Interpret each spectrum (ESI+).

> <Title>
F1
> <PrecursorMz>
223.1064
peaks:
99.0917;8.4% = C5H11N2+
102.0518;8.2%
103.0549;18.6% = C8H7+
105.0880;12.6%
107.0492;7.9% = C7H7O+
111.0761;15.7%
111.9872;11.2%
118.0451;7.9%
120.0802;100.0% = C8H10N+
121.0828;21.6%
124.0366;9.2%
124.0876;8.4%
126.0527;8.7%
128.9886;7.2%
129.1015;8.0%
131.0488;9.5% = C9H7O+ loss of C2H8N2O2
133.0039;7.7%
134.0122;11.2%
138.0506;8.5%
149.0271;8.9%
158.0707;8.5%
198.0205;8.9%
$$$$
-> Ion C11H15N2O3+, likely [M+H]+ of C11H14N2O3; structure open. This scan alone may not settle the call. Retention time: 63 s.

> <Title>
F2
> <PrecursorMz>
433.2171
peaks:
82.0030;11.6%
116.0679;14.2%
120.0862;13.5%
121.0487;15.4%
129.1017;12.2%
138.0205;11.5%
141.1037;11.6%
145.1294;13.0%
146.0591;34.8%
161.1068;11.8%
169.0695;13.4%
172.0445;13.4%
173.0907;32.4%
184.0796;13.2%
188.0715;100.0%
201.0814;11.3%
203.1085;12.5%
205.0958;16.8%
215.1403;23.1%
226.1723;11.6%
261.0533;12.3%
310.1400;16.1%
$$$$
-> Small ions: 161.1068 C10H13N2+. No formula scored well. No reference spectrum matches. Retention time: 78 s.

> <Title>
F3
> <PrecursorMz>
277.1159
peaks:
56.9768;13.6%
110.0709;16.6%
111.0113;13.1%
115.0816;10.8%
116.0719;32.2%
118.1035;12.7%
120.0810;20.5% = C8H10N+
129.1000;26.7%
130.1041;13.3%
136.0753;100.0% = C8H10NO+
145.0479;10.8% = C4H10NaO4+
146.0600;10.8% = C9H8NO+
147.0520;12.4% = C6H8N2NaO+
149.0238;34.8% = C8H5O3+
157.0653;10.8% = C11H9O+
159.0880;18.7%
166.0838;11.3% = C7H13NNaO2+
170.0616;11.7%
178.0721;11.3%
179.1001;12.7%
209.0252;11.3%
224.1618;11.1%
$$$$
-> Ion formula probably C12H18N2NaO4+. Retention time: 79 s.

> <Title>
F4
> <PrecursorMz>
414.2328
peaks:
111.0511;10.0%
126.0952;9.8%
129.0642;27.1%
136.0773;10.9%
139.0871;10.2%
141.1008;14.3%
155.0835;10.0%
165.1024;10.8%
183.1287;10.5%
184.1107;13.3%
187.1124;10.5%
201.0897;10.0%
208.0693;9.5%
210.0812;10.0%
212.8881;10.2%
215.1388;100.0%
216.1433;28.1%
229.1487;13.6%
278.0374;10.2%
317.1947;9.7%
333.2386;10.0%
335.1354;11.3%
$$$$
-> Small ions: 139.0871 C7H11N2O+. No formula scored well. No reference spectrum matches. Retention time: 132 s.

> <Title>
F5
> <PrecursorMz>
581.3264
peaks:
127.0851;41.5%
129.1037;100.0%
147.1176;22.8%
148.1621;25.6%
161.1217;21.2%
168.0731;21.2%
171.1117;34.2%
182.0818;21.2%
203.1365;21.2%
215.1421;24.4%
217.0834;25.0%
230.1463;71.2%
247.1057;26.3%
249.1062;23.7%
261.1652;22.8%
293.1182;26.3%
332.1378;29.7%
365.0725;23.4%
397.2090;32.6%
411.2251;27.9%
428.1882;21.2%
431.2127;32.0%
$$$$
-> Small ions: 147.1176 C11H15+. No formula scored well. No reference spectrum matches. Retention time: 140 s.

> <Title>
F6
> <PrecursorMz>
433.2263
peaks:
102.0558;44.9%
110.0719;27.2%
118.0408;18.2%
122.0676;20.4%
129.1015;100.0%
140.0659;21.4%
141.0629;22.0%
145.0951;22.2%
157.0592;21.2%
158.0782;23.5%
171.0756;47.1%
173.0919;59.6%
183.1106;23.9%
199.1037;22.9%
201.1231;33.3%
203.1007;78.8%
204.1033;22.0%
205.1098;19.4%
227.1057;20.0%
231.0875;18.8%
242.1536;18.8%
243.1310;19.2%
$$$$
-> Small ions: 171.0756 C7H11N2O3+, 102.0558 C4H8NO2+. No formula scored well. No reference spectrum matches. Retention time: 141 s.

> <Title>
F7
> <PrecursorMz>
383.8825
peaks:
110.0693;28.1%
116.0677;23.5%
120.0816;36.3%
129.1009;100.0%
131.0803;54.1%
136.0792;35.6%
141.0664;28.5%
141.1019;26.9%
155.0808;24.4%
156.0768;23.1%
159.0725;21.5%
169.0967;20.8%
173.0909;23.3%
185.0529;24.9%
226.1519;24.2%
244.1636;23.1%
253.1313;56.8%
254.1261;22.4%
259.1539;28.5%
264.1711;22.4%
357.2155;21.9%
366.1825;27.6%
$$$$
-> Small ions: 131.0803 C5H11N2O2+, 120.0816 C8H10N+. Possible markers: 120.0816 (phenylalanine immonium). No formula scored well. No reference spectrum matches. Retention time: 141 s.

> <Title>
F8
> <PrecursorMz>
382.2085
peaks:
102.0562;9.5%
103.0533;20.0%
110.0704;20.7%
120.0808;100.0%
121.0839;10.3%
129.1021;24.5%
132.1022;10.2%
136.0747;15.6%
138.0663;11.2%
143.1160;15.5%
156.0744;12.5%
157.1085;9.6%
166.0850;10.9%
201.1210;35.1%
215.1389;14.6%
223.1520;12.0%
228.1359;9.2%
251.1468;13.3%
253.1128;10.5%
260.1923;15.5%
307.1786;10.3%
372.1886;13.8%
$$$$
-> Small ions: 132.1022 C6H14NO2+, 120.0808 C8H10N+. Possible markers: 120.0808 (phenylalanine immonium). No formula scored well. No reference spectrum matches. Retention time: 210 s.

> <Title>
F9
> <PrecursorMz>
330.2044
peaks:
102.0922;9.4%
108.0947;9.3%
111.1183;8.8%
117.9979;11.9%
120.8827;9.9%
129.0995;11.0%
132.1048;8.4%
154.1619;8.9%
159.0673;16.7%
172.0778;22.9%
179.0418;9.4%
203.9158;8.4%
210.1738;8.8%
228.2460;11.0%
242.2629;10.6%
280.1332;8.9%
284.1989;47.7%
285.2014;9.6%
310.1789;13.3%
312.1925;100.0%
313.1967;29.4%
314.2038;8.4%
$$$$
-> Precursor loses H2O to 312.1925, CH2O2 to 284.1989. Small ions: 102.0922 C5H12NO+. No formula scored well. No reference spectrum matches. Retention time: 295 s.

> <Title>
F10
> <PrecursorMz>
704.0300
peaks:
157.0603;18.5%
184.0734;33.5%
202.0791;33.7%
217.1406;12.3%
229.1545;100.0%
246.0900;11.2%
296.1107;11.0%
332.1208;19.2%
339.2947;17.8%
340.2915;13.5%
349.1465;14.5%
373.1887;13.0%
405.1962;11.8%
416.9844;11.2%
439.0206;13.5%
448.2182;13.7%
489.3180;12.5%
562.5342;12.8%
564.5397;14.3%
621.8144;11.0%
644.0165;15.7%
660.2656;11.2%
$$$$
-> Small ions: 157.0603 C6H9N2O3+. No formula scored well. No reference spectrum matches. Retention time: 298 s.

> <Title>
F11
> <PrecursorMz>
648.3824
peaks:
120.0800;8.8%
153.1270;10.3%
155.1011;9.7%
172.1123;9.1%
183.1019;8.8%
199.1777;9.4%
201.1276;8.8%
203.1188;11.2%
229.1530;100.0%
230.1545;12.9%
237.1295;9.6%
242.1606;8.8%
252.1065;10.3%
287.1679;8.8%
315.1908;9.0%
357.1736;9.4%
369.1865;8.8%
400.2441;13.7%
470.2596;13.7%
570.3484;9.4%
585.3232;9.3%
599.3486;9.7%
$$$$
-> Small ions: 172.1123 C12H14N+, 120.0800 C8H10N+. No formula scored well. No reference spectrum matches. Retention time: 304 s.

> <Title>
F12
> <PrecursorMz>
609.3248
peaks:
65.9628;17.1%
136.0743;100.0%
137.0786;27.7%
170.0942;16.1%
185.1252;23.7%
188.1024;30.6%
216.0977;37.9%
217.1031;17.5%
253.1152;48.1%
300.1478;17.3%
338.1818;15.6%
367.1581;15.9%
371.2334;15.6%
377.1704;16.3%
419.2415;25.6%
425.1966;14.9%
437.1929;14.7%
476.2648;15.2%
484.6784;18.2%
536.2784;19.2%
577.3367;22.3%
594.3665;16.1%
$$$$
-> No formula scored well. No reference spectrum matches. Retention time: 312 s.

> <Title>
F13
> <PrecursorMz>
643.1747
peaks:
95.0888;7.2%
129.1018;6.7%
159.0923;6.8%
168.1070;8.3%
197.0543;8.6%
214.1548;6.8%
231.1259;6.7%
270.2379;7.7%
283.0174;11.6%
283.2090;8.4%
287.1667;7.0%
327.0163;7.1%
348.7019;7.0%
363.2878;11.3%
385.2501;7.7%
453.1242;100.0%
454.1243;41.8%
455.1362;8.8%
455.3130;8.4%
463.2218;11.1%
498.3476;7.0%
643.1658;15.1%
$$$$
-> No formula scored well. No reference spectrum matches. Retention time: 347 s.

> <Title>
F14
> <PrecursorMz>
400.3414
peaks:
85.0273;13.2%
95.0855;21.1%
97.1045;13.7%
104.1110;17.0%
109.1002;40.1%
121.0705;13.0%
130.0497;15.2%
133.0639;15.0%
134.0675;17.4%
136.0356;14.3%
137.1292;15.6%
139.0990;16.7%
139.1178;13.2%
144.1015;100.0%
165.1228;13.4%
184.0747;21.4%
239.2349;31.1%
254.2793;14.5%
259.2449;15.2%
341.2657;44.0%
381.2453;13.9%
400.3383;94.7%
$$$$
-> Precursor loses C3H9N to 341.2657. Small ions: 165.1228 C6H17N2O3+, 130.0497 C5H8NO3+, 95.0855 C7H11+. No formula scored well. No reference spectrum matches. Retention time: 408 s.

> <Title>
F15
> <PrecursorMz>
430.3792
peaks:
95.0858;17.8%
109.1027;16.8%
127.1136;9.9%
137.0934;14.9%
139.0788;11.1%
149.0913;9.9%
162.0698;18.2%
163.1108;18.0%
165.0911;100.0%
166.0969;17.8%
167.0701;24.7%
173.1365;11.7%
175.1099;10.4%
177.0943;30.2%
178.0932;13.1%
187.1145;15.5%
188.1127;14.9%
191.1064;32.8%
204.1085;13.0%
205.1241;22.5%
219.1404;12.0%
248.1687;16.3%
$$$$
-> Small ions: 149.0913 C5H13N2O3+, 95.0858 C7H11+. No formula scored well. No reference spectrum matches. Retention time: 598 s.

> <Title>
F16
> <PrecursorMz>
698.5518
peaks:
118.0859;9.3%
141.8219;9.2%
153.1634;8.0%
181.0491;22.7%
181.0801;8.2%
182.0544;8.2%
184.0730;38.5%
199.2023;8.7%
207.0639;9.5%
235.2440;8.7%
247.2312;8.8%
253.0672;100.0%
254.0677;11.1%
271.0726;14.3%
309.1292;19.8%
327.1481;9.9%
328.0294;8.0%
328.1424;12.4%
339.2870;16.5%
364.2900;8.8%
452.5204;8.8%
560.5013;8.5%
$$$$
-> Small ions: 153.1634 C11H21+, 118.0859 C5H12NO2+. No formula scored well. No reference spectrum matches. Retention time: 652 s.

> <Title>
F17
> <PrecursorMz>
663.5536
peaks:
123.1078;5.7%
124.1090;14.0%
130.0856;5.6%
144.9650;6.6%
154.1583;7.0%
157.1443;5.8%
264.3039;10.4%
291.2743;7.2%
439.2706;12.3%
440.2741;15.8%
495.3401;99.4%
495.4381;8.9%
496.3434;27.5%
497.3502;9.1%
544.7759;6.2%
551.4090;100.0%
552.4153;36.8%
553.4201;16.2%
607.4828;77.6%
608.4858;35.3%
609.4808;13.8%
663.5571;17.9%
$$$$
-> Small ions: 157.1443 C7H17N4+, 154.1583 C10H20N+. No formula scored well. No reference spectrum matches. Retention time: 655 s.

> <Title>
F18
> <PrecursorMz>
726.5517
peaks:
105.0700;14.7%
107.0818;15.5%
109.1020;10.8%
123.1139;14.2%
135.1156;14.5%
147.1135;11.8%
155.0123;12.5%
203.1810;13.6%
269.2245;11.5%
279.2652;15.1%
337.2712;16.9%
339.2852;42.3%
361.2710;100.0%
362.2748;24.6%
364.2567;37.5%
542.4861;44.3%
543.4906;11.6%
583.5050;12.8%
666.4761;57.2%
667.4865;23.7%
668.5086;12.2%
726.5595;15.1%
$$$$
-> Small ions: 109.1020 C8H13+, 105.0700 C8H9+. No formula scored well. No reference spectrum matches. Retention time: 775 s.

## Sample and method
Organism listed for the study: Pseudomonas aeruginosa group
MS platform: maXis
Study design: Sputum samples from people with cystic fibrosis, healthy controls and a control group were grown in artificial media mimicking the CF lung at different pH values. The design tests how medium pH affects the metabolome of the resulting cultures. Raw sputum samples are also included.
Health: cystic fibrosis
Material: sputum (uncultured)
Dataset: WinCF pH Experiments
Tags: cystic fibrosis
Accession: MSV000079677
